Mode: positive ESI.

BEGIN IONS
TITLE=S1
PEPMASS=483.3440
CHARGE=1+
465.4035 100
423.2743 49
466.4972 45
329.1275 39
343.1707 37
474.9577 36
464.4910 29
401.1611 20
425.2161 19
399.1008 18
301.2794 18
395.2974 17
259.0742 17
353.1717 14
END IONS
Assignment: Best ion formula, uncertain: C29H48NaO4+. Another ion of the same compound would help confirm this. Retention time: 87.2 min.

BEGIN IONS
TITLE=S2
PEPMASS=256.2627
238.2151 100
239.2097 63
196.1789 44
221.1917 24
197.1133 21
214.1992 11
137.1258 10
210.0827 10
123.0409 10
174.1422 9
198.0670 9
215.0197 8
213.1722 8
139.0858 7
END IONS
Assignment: Best ion formula, uncertain: C16H34NO+. Much of the strong signal is not assigned to this ion. Retention time: 87.3 min.

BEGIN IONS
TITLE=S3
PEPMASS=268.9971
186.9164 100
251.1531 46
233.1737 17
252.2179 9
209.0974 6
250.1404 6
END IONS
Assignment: Probably not a sample metabolite as such: salt cluster ion, C6H9O6Na4+. This scan alone may not settle the call. Estimated probability 0.95. Retention time: 87.3 min.

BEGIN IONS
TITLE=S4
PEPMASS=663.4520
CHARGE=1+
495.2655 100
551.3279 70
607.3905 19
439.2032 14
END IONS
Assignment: [M+H]+ of C42H63O4P; best candidate, uncertain: Tris(2,4-di-tert-butylphenyl)phosphate, CC(C)(C)c1ccc(OP(=O)(Oc2ccc(C(C)(C)C)cc2C(C)(C)C)Oc2ccc(C(C)(C)C)cc2C(C)(C)C)c(C(C)(C)C)c1. Class: Organic phosphoric acids and derivatives. Estimated probability 0.54. Retention time: 87.4 min.
Fragment ions: 607.3905: C38H56O4P+ (loss of C4H8); 551.3279: C34H48O4P+; 495.2655: C30H40O4P+; 439.2032: C26H32O4P+
Candidates for C42H63O4P [M+H]+, with the chance of each: 54% Tris(2,4-di-tert-butylphenyl)phosphate, CC(C)(C)c1ccc(OP(=O)(Oc2ccc(C(C)(C)C)cc2C(C)(C)C)Oc2ccc(C(C)(C)C)cc2C(C)(C)C)c(C(C)(C)C)c1; 4% tris(3,5-ditert-butylphenyl) phosphate, CC(C)(C)c1cc(OP(=O)(Oc2cc(C(C)(C)C)cc(C(C)(C)C)c2)Oc2cc(C(C)(C)C)cc(C(C)(C)C)c2)cc(C(C)(C)C)c1; 42% none of these

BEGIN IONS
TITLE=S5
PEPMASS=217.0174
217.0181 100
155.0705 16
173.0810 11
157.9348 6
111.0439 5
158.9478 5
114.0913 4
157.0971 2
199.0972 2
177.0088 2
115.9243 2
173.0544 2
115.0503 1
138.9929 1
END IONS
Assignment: No confident formula. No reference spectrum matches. Retention time: 87.4 min.

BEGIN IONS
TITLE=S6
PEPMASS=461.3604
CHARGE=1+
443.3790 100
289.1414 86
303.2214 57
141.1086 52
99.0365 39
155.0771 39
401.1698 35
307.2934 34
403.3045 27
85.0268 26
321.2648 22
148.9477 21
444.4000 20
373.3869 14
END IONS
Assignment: Best ion formula, uncertain: C29H49O4+. This scan alone may not settle the call. Much of the strong signal is not assigned to this ion. Retention time: 87.5 min.

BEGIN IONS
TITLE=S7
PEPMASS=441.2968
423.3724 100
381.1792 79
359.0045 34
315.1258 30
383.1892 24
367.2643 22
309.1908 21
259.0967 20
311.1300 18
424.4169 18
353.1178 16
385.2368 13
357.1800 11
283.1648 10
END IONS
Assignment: Best ion formula, uncertain: C26H42NaO4+. This scan alone may not settle the call. Much of the strong signal is not assigned to this ion. Retention time: 87.5 min.

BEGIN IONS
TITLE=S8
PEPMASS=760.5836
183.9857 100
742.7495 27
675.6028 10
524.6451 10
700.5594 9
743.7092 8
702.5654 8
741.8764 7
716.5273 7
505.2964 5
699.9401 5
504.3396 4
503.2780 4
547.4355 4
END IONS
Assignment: Best ion formula, uncertain: C42H83NO8P+. This scan alone may not settle the call. Much of the strong signal is not assigned to this ion. Retention time: 87.6 min.

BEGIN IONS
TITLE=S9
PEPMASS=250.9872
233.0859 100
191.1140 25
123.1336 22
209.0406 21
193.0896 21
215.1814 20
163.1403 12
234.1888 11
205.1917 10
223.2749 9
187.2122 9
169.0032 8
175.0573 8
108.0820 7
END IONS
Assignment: Likely inorganic or metal-containing ion. This scan alone may not settle the call. Estimated probability 0.78. Retention time: 87.6 min.

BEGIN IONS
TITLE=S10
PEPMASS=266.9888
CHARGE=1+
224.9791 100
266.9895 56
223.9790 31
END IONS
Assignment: Likely inorganic or metal-containing ion. Estimated probability 0.80. Retention time: 87.6 min.

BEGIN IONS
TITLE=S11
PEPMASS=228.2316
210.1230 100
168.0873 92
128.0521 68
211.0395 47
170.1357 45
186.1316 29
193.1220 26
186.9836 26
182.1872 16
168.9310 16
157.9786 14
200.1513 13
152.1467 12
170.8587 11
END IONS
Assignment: Best ion formula, uncertain: C14H30NO+. Much of the strong signal is not assigned to this ion. Retention time: 87.8 min.

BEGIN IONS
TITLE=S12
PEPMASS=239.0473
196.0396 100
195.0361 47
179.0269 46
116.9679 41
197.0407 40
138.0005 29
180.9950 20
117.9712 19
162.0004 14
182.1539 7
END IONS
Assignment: Likely inorganic or metal-containing ion. This scan alone may not settle the call. Estimated probability 0.78. Retention time: 87.8 min.

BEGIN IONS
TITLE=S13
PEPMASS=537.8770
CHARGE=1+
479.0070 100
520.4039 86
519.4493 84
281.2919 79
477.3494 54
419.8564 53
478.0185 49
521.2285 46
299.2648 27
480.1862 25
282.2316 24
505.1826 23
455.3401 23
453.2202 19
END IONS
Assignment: Likely inorganic or metal-containing ion. This scan alone may not settle the call. Estimated probability 0.78. Retention time: 87.9 min.

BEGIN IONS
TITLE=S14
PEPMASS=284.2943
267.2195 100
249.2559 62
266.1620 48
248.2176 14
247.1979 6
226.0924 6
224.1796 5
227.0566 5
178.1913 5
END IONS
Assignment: Best ion formula, uncertain: C18H38NO+. Much of the strong signal is not assigned to this ion. Retention time: 88.0 min.

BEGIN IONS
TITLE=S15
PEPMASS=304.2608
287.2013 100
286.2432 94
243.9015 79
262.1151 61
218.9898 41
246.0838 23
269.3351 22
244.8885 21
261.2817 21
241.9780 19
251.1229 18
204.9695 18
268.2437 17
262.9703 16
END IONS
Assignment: Best ion formula, uncertain: C18H35NNaO+. Another ion of the same compound would help confirm this. Much of the strong signal is not assigned to this ion. Retention time: 88.0 min.

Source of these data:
Species: Homo sapiens
Mass spectrometer: LTQ Orbitrap Velos
Sample: method: lipidomics, positive mode; material: Calu-3 2B4 cells; treatment: MERS-CoV delta4b mutant infection; time: 18 hours
Project: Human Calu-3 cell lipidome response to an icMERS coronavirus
